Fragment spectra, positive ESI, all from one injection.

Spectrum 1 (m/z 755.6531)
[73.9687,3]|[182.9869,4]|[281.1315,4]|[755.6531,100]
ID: Composition C47H88NaO5+; not identified further. Another ion of the same compound would help confirm this.

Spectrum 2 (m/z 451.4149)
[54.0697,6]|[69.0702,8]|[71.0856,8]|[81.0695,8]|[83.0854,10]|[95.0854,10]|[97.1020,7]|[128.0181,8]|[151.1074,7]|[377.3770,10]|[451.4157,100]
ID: Best ion formula, uncertain: C29H55O3+. (p = 0.71).
Fragment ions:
451.4157 C29H55O3+ (precursor)
377.3770 C26H49O+ loss of C3H6O2
97.1020 C7H13+
95.0854 C7H11+
83.0854 C6H11+
81.0695 C6H9+
71.0856 C5H11+
69.0702 C5H9+

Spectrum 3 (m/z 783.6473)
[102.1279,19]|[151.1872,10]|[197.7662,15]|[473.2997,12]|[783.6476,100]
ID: Composition C48H88NaO6+; not identified further. Another ion of the same compound would help confirm this.

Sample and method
Organism: Homo sapiens
Mass spectrometer: Thermo Q Exactive Orbitrap
Material: prostate cancer cells
Extract: butanol-methanol 1:1
Strain: 22Rv1
Genotype: THEM6 knockout 1 (CRISPR)
This injection: chromatography: Reversed phase; Acquity CSH C18 (100 x 2.1mm, 1.7um); condition: 22rv1_T6_KO1
Title: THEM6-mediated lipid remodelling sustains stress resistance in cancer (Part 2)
